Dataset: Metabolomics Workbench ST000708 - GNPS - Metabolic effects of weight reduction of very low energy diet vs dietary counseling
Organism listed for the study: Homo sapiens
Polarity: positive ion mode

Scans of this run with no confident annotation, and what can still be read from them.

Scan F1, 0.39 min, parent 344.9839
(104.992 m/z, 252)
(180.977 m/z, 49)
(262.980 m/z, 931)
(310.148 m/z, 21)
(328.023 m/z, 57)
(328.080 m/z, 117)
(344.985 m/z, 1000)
Tentative formulas, best first: C7H7N4NaO9P+ (62% of fragment height).

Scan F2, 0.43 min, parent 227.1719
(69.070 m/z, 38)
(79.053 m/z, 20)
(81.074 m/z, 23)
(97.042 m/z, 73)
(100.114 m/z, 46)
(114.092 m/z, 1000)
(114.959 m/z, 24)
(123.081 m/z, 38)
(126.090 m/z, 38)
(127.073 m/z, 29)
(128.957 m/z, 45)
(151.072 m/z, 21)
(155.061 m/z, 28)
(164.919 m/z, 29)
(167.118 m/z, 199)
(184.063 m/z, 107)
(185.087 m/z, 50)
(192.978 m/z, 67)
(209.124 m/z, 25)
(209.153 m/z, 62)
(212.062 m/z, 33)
Possibly a dimer of the ion at 114.092. Low-mass fragments fit 167.118 C9H15N2O+.

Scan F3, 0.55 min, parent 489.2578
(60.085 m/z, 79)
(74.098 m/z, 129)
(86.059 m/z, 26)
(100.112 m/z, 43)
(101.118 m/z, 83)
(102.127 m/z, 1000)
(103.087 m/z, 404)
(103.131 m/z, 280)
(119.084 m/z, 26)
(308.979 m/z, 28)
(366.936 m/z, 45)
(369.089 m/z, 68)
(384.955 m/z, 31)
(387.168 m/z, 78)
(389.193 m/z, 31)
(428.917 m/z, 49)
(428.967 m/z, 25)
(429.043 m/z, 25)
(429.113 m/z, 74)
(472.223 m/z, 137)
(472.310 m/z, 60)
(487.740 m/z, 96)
Low-mass fragments fit 103.087 C4H11N2O+, 102.127 C6H16N+.

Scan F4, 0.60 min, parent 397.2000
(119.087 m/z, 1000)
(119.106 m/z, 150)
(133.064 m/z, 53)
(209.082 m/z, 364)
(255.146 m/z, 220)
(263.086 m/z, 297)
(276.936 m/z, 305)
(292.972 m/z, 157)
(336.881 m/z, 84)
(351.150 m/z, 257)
The ion is C24H29O5+. A better scan would help confirm this.

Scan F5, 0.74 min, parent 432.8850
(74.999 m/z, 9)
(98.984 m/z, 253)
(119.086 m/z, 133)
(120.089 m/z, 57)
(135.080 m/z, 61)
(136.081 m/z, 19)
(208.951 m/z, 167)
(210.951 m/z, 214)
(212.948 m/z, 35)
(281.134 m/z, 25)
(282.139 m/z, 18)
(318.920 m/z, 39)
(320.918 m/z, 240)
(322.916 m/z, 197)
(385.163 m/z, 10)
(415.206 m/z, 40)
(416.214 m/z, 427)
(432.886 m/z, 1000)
Likely inorganic or metal-containing ion.

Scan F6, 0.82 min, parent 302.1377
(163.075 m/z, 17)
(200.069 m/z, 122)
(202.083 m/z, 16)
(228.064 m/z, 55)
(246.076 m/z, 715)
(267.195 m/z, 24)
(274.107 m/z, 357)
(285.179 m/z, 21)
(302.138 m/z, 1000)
Mass differences fit C4H8 to 246.076. Tentative formulas, best first: C17H20NO4+ (48% of fragment height).

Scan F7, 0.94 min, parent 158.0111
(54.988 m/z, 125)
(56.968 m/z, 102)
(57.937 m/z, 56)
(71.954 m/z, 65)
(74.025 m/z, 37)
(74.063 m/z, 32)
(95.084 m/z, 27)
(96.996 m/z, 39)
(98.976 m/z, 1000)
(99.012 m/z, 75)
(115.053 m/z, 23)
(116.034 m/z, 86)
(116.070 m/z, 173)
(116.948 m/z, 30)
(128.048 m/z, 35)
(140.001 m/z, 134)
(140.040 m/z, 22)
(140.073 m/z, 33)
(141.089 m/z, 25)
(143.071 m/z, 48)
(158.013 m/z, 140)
Probably not a sample metabolite as such: calcium adduct ion, CaC2H6N4O2+.

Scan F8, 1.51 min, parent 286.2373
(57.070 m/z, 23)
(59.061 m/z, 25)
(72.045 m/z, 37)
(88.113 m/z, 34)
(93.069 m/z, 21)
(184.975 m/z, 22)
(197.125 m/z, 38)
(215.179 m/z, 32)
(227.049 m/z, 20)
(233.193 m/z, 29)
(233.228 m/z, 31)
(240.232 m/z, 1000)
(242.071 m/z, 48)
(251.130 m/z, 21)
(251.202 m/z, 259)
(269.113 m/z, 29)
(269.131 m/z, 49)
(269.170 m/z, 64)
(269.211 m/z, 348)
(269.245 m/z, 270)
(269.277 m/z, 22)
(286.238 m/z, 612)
Best ion formula, uncertain: C16H32NO3+. This ion alone may not settle the call.
Annotated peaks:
  286.238 C16H32NO3+ (precursor)
  269.211 C16H29O3+ loss of NH3
  240.232 C15H30NO+ loss of CH2O2

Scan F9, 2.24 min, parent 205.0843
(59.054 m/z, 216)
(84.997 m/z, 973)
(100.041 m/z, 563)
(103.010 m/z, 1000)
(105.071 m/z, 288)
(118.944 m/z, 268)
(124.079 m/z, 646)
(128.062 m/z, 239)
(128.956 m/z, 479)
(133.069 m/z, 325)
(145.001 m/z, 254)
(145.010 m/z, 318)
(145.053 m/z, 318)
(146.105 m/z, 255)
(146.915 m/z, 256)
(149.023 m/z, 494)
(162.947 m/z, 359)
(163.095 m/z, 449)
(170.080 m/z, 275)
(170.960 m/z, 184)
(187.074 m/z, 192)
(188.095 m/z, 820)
Mass differences fit H2O to 187.074, C4H8 to 149.023.

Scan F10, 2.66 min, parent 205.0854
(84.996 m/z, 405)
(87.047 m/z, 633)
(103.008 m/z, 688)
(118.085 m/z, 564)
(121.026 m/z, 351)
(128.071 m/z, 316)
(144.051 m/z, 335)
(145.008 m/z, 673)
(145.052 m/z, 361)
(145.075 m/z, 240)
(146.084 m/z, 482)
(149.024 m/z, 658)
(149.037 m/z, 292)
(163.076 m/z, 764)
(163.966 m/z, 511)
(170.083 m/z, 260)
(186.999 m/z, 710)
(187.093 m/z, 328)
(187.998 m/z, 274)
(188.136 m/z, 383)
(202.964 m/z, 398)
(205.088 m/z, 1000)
Low-mass fragments fit 145.075 C9H9N2+, 128.071 C6H10NO2+.

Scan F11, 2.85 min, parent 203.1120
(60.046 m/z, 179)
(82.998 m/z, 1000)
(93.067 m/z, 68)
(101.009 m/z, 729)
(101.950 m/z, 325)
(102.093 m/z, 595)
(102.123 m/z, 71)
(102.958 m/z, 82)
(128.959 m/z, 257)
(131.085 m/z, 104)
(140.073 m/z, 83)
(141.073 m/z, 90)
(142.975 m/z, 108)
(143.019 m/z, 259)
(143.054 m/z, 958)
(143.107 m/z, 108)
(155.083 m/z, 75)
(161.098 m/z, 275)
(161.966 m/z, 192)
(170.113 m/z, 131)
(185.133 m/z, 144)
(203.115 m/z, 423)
No confident match or formula.

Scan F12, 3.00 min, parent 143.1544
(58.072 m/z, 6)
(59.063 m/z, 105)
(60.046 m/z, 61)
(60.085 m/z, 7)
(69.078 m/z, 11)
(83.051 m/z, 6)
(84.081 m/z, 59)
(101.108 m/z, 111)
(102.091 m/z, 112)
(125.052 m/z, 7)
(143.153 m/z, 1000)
Ion C8H19N2+, likely [M+H]+ of C8H18N2; structure open.

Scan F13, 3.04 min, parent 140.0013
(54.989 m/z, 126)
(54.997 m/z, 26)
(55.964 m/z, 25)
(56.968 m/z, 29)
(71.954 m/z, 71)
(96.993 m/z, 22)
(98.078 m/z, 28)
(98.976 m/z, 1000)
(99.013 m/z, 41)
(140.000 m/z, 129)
Likely inorganic or metal-containing ion.

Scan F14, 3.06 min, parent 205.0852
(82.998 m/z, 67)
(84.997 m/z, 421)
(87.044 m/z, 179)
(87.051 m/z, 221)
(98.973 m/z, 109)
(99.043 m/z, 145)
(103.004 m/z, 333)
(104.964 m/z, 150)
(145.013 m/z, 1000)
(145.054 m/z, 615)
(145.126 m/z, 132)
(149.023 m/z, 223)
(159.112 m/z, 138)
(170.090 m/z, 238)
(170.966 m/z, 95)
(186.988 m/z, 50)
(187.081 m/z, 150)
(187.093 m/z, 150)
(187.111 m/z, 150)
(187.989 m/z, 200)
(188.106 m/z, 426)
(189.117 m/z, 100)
Best ion formula, uncertain: C12H13O3+. The call may need more than this one scan. Much of the strong signal is not assigned to this ion.

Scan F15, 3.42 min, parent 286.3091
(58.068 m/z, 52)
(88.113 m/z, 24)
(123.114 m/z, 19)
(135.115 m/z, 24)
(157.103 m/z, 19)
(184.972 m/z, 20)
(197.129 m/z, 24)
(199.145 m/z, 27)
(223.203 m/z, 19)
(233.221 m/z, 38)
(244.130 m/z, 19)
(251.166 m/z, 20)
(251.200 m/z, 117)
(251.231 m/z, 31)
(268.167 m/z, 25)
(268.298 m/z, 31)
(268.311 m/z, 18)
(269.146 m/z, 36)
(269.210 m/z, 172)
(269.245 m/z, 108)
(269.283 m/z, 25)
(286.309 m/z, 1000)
Mass differences fit NH3 to 269.283, H2O to 268.298. Low-mass fragments fit 88.113 C5H14N+.

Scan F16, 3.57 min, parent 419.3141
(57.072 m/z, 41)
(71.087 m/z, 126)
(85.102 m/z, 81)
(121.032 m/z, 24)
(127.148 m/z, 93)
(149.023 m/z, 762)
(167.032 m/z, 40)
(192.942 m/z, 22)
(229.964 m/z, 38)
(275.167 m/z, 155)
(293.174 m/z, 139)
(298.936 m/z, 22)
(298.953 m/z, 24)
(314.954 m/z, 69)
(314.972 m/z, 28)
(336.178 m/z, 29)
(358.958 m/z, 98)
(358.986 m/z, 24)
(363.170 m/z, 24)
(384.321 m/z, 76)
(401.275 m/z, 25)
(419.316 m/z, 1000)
Ion C26H43O4+, likely [M+H]+ of C26H42O4; structure open. A better scan would help confirm this.
Chance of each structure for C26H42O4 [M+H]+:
  Diisononyl phthalate, CC(C)CCCCCCOC(=O)c1ccccc1C(=O)OCCCCCCC(C)C 18%
  Bis(3,5,5-trimethylhexyl) phthalate, CC(CCOC(=O)c1ccccc1C(=O)OCCC(C)CC(C)(C)C)CC(C)(C)C 6%
  other 76%
Annotated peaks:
  419.316 C26H43O4+ (precursor)
  293.174 C17H25O4+
  149.023 C8H5O3+
  127.148 C9H19+

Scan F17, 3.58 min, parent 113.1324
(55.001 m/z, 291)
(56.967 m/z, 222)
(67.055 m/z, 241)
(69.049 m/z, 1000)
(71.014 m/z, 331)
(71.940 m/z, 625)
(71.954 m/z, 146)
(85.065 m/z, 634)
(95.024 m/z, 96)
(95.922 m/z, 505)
Not annotated.

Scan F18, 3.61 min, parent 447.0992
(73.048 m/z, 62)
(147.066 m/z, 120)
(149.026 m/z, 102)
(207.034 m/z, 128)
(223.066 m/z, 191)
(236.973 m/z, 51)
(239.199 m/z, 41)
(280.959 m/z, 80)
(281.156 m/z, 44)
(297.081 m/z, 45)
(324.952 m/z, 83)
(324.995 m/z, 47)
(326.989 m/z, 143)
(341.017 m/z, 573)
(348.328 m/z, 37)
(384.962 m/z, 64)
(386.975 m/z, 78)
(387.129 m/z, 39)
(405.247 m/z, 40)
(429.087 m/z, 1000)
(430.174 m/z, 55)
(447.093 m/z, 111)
Likely siloxane background ion.

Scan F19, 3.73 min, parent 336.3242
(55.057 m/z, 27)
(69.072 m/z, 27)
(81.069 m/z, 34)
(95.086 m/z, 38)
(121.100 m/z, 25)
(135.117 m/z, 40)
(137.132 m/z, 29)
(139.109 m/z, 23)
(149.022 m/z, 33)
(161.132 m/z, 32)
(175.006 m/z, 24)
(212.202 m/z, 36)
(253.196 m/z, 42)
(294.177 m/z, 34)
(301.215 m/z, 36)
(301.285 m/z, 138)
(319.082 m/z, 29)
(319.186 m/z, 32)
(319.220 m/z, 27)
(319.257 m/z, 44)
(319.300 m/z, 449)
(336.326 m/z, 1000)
Low-mass fragments fit 137.132 C10H17+, 135.117 C10H15+, 81.069 C6H9+.

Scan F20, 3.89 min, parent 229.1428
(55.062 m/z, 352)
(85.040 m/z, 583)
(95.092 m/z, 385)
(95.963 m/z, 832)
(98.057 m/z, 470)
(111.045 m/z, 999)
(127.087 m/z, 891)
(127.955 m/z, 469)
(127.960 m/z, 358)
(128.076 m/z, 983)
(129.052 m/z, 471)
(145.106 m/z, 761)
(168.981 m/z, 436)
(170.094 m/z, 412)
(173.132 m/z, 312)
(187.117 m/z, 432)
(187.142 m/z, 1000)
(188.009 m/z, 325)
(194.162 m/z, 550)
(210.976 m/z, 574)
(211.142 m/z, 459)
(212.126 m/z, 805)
Best ion formula, uncertain: C12H21O4+. The call may need more than this one scan.

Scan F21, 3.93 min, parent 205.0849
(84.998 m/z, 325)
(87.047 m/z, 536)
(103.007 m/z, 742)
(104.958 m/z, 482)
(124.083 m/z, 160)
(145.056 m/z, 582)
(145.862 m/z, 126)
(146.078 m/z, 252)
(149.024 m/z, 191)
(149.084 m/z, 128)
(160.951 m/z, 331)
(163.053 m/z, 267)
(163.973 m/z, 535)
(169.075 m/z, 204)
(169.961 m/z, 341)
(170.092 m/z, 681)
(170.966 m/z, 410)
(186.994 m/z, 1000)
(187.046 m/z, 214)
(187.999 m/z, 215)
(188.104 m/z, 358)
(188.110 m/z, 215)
Best ion formula, uncertain: C12H13O3+. The call may need more than this one scan. Much of the strong signal is not assigned to this ion.

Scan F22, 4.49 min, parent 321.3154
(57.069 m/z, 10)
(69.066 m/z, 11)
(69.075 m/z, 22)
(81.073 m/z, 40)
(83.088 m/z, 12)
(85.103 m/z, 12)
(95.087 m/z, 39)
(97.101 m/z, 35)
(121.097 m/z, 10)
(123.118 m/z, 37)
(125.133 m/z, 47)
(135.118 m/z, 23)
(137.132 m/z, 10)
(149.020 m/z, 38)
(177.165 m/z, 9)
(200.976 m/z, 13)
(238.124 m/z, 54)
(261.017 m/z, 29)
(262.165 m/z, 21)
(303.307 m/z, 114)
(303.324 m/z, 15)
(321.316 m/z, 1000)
The ion is C22H41O+.
